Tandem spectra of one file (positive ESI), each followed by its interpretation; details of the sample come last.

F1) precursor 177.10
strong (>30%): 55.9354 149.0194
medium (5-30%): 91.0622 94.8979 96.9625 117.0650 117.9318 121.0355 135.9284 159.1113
Reads as inorganic or metal-containing ion. This scan alone may not settle the call. (p = 0.78). Retention 385 s.

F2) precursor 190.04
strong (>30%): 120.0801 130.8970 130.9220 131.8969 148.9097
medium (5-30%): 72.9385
Reads as inorganic or metal-containing ion. This scan alone may not settle the call. (p = 0.78). Retention 386 s.

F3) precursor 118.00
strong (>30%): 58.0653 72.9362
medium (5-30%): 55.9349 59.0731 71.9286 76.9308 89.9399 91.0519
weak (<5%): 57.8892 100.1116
Reads as inorganic or metal-containing ion. (p = 0.80). Retention 385 s.

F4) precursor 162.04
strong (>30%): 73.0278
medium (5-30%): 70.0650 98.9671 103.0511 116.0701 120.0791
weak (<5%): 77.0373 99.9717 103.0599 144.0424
Formula: undetermined. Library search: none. Retention 386 s.

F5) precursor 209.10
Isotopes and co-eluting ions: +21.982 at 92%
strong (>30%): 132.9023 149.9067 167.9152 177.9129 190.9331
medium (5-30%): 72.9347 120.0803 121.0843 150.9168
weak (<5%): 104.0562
Reads as inorganic or metal-containing ion. (p = 0.80). Retention 385 s.

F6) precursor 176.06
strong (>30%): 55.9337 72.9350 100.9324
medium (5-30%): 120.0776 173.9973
Reads as inorganic or metal-containing ion. This scan alone may not settle the call. (p = 0.78). Retention 384 s.

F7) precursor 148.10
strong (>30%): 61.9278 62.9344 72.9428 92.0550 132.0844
Reads as inorganic or metal-containing ion. This scan alone may not settle the call. (p = 0.78). Retention 384 s.

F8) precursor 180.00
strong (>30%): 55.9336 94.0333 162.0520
Reads as inorganic or metal-containing ion. This scan alone may not settle the call. (p = 0.78). Retention 385 s.

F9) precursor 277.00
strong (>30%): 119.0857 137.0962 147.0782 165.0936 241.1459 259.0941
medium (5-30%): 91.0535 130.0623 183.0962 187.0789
Reads as inorganic or metal-containing ion. This scan alone may not settle the call. (p = 0.78). Retention 385 s.

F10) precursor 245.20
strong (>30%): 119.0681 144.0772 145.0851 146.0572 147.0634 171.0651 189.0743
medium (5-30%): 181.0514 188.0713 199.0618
Reads as inorganic or metal-containing ion. This scan alone may not settle the call. (p = 0.78) The spectrum may be mixed. Retention 383 s.

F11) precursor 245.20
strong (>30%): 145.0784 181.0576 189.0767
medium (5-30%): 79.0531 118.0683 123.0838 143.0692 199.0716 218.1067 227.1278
Reads as inorganic or metal-containing ion. This scan alone may not settle the call. (p = 0.78). Retention 386 s.

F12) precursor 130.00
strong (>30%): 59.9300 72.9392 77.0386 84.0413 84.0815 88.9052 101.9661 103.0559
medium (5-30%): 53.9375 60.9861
Reads as inorganic or metal-containing ion. This scan alone may not settle the call. (p = 0.78). Retention 383 s.

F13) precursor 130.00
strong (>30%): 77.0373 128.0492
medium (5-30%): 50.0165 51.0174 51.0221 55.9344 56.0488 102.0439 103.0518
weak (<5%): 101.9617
Reads as inorganic or metal-containing ion. This scan alone may not settle the call. (p = 0.78). Retention 385 s.

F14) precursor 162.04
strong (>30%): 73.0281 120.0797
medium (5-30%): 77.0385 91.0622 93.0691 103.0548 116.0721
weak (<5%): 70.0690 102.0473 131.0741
Small ions: 73.0281 C3H5O2+. Formula: undetermined. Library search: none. Retention 384 s.

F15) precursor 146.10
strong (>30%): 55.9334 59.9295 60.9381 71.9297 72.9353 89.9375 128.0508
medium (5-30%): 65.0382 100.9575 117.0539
Reads as inorganic or metal-containing ion. (p = 0.80). Retention 384 s.

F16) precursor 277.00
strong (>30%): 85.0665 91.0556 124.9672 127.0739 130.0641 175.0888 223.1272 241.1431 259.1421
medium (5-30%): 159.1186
Reads as inorganic or metal-containing ion. This scan alone may not settle the call. (p = 0.78). Retention 382 s.

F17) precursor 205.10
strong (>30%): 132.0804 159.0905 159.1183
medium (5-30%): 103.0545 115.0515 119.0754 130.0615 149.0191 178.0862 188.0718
Small ions: 103.0545 C8H7+. Formula: undetermined. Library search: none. Retention 382 s.

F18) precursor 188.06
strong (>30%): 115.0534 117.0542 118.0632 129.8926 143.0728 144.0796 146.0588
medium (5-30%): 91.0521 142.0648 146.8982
Reads as inorganic or metal-containing ion. This scan alone may not settle the call. (p = 0.78). Retention 386 s.

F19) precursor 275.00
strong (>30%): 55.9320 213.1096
Reads as inorganic or metal-containing ion. This scan alone may not settle the call. (p = 0.78). Retention 386 s.

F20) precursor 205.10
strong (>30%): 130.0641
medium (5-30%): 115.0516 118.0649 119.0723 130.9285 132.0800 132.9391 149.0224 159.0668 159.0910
Formula: undetermined. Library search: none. Retention 385 s.

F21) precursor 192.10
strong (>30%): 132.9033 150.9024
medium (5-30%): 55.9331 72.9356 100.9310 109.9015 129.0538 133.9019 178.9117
Reads as inorganic or metal-containing ion. (p = 0.80). Retention 384 s.

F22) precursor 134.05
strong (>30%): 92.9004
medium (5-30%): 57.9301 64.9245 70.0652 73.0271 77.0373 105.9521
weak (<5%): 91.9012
Reads as inorganic or metal-containing ion. This scan alone may not settle the call. (p = 0.78). Retention 387 s.

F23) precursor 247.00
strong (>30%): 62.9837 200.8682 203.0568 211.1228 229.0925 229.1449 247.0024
Reads as inorganic or metal-containing ion. This scan alone may not settle the call. (p = 0.78). Retention 383 s.

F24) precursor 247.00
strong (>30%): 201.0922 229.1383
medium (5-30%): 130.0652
Reads as inorganic or metal-containing ion. This scan alone may not settle the call. (p = 0.78). Retention 386 s.

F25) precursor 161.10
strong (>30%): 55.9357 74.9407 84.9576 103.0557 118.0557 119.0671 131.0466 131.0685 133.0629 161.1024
Reads as inorganic or metal-containing ion. This scan alone may not settle the call. (p = 0.78). Retention 385 s.

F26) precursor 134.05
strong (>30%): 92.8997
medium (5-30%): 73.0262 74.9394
Reads as inorganic or metal-containing ion. This scan alone may not settle the call. (p = 0.78). Retention 384 s.

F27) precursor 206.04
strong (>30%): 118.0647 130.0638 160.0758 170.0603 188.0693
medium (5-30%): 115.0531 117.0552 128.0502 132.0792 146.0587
Formula: undetermined. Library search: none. Retention 384 s.

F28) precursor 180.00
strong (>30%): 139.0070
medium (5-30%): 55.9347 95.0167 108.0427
Reads as inorganic or metal-containing ion. This scan alone may not settle the call. (p = 0.78). Retention 383 s.

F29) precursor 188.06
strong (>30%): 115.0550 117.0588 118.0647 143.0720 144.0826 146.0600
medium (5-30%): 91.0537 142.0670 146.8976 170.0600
Reads as inorganic or metal-containing ion. This scan alone may not settle the call. (p = 0.78). Retention 384 s.

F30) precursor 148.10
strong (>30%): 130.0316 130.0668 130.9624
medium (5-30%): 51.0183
Reads as inorganic or metal-containing ion. This scan alone may not settle the call. (p = 0.78) The spectrum may be mixed. Retention 387 s.

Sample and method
Sample origin: Mus musculus
Mass spectrometer: ABI Sciex 5600 TripleTOF
Study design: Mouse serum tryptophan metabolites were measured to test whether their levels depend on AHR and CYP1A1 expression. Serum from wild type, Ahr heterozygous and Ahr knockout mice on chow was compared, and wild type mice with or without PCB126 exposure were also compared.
Treatment: none (chow diet)
Material: serum
Genotype: wild type
Sample: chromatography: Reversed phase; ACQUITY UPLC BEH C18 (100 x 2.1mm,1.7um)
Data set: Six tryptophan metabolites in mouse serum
